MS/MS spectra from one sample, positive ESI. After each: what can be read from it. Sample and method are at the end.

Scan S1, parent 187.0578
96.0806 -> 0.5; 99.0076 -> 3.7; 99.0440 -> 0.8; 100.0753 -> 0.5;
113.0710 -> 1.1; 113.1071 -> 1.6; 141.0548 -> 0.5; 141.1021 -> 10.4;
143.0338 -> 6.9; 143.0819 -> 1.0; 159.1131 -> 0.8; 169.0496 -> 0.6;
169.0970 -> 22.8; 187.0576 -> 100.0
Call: Tentative composition C6H12NaO5+. Another ion of the same compound would help confirm this. Retention 28 s.

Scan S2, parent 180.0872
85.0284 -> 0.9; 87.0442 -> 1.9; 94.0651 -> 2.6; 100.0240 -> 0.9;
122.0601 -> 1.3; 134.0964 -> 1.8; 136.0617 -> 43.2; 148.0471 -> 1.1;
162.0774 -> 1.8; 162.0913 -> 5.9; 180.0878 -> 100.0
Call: Tentative composition C7H10N5O+. Retention 24 s.
Peak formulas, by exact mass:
  136.0617: C5H6N5+ (C2H4O lost)
  162.0774: C7H8N5+ (H2O lost)
  180.0878: C7H10N5O+ (precursor)
Chance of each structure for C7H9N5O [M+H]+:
  2-(6-aminopurin-9-yl)ethanol, Nc1ncnc2c1ncn2CCO, p=29%
  2-(6-imino-7H-purin-1-yl)ethanol, N=c1c2[nH]cnc2ncn1CCO, p=11%
  other, p=60%

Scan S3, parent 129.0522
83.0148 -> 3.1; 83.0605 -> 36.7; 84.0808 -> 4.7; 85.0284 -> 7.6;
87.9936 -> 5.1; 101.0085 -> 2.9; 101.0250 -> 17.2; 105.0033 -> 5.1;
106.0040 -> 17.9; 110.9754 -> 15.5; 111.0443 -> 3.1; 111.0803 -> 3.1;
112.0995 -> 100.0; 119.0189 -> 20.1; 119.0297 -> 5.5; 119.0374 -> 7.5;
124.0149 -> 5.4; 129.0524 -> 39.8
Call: Small ions: 85.0284 C4H5O2+, 83.0605 C4H7N2+. Retention 19 s.

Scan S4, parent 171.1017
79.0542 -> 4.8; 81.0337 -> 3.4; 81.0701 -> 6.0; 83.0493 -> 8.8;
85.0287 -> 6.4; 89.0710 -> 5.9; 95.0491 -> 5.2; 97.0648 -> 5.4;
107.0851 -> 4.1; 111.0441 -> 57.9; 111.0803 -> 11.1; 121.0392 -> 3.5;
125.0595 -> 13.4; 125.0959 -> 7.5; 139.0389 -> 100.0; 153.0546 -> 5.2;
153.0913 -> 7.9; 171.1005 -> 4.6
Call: Likely formula C9H14O3 ([M+H]+, ion C9H15O3+). Some main peaks are unassigned, so the spectrum may be mixed. Retention 35 s.

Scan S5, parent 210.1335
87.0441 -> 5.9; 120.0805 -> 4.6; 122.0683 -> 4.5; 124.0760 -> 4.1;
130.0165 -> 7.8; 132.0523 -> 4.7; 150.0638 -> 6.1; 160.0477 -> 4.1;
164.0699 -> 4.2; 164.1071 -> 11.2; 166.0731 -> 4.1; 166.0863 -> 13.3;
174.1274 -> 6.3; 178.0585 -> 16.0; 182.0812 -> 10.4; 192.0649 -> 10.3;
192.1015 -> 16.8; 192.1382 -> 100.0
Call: The ion is C8H20NO5+. Another ion of the same compound would help confirm this. Some main peaks are unassigned, so the spectrum may be mixed. Retention 27 s.

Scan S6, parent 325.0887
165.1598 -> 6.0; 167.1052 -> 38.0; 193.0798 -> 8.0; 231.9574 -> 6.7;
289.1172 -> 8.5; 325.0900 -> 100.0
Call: Tentative formulas, best first: C14H18ClN4OS+ (score 0.13, explains 53%). Retention 31 s.

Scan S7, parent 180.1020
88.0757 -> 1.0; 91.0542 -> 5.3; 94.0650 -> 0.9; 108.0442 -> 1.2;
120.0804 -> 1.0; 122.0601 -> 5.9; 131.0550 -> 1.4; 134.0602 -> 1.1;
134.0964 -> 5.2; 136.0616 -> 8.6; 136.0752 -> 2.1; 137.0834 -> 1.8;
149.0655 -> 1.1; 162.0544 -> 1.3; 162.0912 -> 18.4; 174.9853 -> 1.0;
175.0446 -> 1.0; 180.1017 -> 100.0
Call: Likely formula C10H13NO2 ([M+H]+, ion C10H14NO2+). Retention 30 s.
Peak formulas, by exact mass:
  88.0757: C4H10NO+ (C6H4O lost)
  91.0542: C7H7+ (C3H7NO2 lost)
  94.0650: C6H8N+ (C4H6O2 lost)
  108.0442: C6H6NO+ (C4H8O lost)
  120.0804: C8H10N+ (C2H4O2 lost)
  122.0601: C7H8NO+ (C3H6O lost)
  134.0602: C8H8NO+ (C2H6O lost)
  134.0964: C9H12N+ (CH2O2 lost)
  136.0752: C8H10NO+ (C2H4O lost)
  162.0912: C10H12NO+ (H2O lost)
  180.1017: C10H14NO2+ (precursor)
Chance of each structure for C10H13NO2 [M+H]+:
  Maltoxazine, O=C1CCC2=C1N1CCCC1OC2, p=6%
  CC(O)=C1CC(=O)C2=C1CCCN2, p=4%
  other, p=90%

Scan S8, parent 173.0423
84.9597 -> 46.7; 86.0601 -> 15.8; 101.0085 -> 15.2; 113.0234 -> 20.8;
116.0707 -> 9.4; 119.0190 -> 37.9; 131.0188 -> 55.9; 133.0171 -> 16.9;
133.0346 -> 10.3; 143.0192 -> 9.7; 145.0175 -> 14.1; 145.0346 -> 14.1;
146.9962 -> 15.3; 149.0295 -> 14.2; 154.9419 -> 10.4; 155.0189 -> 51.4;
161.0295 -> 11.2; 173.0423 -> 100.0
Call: Not annotated. Retention 21 s.

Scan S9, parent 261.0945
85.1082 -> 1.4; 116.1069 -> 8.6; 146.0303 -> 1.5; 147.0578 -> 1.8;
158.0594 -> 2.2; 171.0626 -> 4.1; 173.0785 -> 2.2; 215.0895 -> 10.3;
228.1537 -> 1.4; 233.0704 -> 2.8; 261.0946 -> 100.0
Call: Likely formula C9H18O7 ([M+Na]+, ion C9H18NaO7+). Retention 30 s.

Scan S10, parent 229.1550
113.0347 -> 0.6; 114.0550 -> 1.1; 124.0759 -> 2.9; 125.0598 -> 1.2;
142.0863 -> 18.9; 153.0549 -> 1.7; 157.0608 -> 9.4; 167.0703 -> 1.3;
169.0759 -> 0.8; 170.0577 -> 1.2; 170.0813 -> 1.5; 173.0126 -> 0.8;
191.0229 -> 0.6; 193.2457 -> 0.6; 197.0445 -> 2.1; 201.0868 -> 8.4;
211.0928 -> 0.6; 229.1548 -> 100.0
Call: Tentative composition C11H21N2O3+. Retention 29 s.
Peak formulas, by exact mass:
  114.0550: C5H8NO2+
  124.0759: C7H10NO+
  125.0598: C7H9O2+
  142.0863: C7H12NO2+ (C4H9NO lost)
  157.0608: C6H9N2O3+ (C5H12 lost)
  170.0813: C8H12NO3+ (C3H9N lost)
  229.1548: C11H21N2O3+ (precursor)

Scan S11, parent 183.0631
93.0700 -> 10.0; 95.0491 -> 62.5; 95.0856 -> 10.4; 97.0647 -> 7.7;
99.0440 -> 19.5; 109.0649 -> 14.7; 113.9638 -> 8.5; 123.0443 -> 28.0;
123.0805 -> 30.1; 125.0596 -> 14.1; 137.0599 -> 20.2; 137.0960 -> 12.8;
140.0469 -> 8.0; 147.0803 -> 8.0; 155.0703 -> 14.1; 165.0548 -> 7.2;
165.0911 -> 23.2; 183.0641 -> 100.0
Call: Small ions: 125.0596 C7H9O2+, 99.0440 C5H7O2+, 97.0647 C6H9O+. Retention 36 s.

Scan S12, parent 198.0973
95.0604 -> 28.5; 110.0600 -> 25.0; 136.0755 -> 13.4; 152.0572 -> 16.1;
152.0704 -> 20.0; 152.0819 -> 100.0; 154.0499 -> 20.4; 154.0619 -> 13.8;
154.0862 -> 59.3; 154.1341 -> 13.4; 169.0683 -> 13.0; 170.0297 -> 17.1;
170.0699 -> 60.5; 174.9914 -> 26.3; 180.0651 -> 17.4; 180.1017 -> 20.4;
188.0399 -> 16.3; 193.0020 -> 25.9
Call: Tentative composition C6H16NO6+. This scan alone may not settle the call. Retention 22 s.

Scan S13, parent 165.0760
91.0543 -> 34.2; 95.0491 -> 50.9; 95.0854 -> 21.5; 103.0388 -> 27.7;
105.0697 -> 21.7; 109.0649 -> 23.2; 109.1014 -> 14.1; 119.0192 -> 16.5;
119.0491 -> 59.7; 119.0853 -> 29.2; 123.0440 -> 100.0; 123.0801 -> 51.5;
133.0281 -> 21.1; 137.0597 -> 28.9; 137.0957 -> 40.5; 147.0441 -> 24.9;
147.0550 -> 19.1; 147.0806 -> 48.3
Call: Tentative composition C6H13O5+. This spectrum alone may not be enough to confirm it. Some main peaks are unassigned, so the spectrum may be mixed. Retention 26 s.

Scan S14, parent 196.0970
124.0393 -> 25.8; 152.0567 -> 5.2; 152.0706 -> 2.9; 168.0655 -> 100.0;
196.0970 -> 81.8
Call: Likely formula C10H14NO3 ([M]+, ion C10H14NO3+). Retention 24 s.
Peak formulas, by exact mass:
  124.0393: C6H6NO2+ (C4H8O lost)
  168.0655: C8H10NO3+ (C2H4 lost)
  196.0970: C10H14NO3+ (precursor)
Chance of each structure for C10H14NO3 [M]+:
  CCOC(=O)c1ccc[n+](CCO)c1 (in silico), p=17%
  CCOC(=O)c1cc[n+](CCO)cc1 (in silico), p=4%
  other, p=79%

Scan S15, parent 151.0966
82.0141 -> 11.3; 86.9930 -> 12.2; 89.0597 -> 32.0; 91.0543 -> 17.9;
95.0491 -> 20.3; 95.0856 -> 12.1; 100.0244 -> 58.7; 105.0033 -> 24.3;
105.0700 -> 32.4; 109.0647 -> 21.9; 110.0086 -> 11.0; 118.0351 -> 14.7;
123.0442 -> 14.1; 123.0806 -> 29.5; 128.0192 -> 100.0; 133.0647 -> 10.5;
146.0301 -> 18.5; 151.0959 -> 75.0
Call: The ion is C6H15O4+. Some main peaks are unassigned, so the spectrum may be mixed. Retention 25 s.

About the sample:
Organism listed for the study: Homo sapiens
MS platform: Q Exactive
Material: surface swab
Extract: ethanol
Setting: house
Data set: Homechem LCMS data
Repository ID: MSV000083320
